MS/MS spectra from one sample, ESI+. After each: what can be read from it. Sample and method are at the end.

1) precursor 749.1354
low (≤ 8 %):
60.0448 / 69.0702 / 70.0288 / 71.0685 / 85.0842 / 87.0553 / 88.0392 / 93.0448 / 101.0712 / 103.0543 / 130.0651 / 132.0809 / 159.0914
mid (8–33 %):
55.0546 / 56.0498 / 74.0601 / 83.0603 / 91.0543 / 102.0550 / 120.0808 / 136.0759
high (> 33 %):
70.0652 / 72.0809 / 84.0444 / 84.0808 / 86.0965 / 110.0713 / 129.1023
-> By mass alone: 159.0914 C10H11N2+, 136.0759 C8H10NO+, 130.0651 C9H8N+, 129.1023 C6H13N2O+, 120.0808 C8H10N+, 110.0713 C5H8N3+, 103.0543 C8H7+, 102.0550 C4H8NO2+, 101.0712 C4H9N2O+, 93.0448 C5H5N2+, 91.0543 C7H7+, 86.0965 C5H12N+, 84.0808 C5H10N+, 84.0444 C4H6NO+, 83.0603 C4H7N2+, 74.0601 C3H8NO+, 72.0809 C4H10N+, 70.0652 C4H8N+, 60.0448 C2H6NO+, 56.0498 C3H6N+, 55.0546 C4H7+. Often a marker: 136.0759 (tyrosine immonium), 120.0808 (phenylalanine immonium), 110.0713 (histidine immonium); isomers are possible. Ranked ion formulas (unconfirmed): C18H34N6O24P+ 0.14. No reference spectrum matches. Retention time: 2.5 min.

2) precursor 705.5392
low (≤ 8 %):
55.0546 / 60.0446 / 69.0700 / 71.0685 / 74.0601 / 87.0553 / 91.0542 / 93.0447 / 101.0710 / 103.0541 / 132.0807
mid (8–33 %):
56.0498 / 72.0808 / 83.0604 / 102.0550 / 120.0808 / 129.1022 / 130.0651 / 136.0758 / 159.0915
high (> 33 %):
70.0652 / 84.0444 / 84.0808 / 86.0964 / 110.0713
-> By mass alone: 159.0915 C10H11N2+, 136.0758 C8H10NO+, 130.0651 C9H8N+, 129.1022 C6H13N2O+, 120.0808 C8H10N+, 110.0713 C5H8N3+, 102.0550 C4H8NO2+, 93.0447 C5H5N2+, 91.0542 C7H7+, 87.0553 C3H7N2O+, 86.0964 C5H12N+, 84.0808 C5H10N+, 84.0444 C4H6NO+, 83.0604 C4H7N2+, 74.0601 C3H8NO+, 72.0808 C4H10N+, 70.0652 C4H8N+, 60.0446 C2H6NO+, 56.0498 C3H6N+, 55.0546 C4H7+. Often a marker: 136.0758 (tyrosine immonium), 120.0808 (phenylalanine immonium), 110.0713 (histidine immonium); isomers are possible. Ranked ion formulas (unconfirmed): C39H74N2NaO7+ 0.11. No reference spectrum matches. Retention time: 2.5 min.

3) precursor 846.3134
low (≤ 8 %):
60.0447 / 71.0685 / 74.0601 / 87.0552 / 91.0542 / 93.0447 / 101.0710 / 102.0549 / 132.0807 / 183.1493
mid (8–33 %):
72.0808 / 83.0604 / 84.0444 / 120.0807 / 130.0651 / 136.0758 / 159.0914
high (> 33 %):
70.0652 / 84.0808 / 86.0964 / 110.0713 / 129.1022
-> By mass alone: 159.0914 C10H11N2+, 136.0758 C8H10NO+, 132.0807 C9H10N+, 130.0651 C9H8N+, 129.1022 C6H13N2O+, 120.0807 C8H10N+, 110.0713 C5H8N3+, 102.0549 C4H8NO2+, 93.0447 C5H5N2+, 91.0542 C7H7+, 86.0964 C5H12N+, 84.0808 C5H10N+, 84.0444 C4H6NO+, 83.0604 C4H7N2+, 74.0601 C3H8NO+, 72.0808 C4H10N+, 70.0652 C4H8N+. Often a marker: 136.0758 (tyrosine immonium), 120.0807 (phenylalanine immonium), 110.0713 (histidine immonium); isomers are possible. Formula: undetermined. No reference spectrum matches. Retention time: 2.5 min.

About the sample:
Organism or sample type: Mus musculus
MS platform: Q Exactive
Preparation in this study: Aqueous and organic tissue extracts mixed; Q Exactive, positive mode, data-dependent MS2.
Extract: aqueous and organic extracts mixed
Method: Q Exactive, positive mode, ddMS2
Material: oesophagus tissue
Title: Mice GIMap Oesophagus Positive
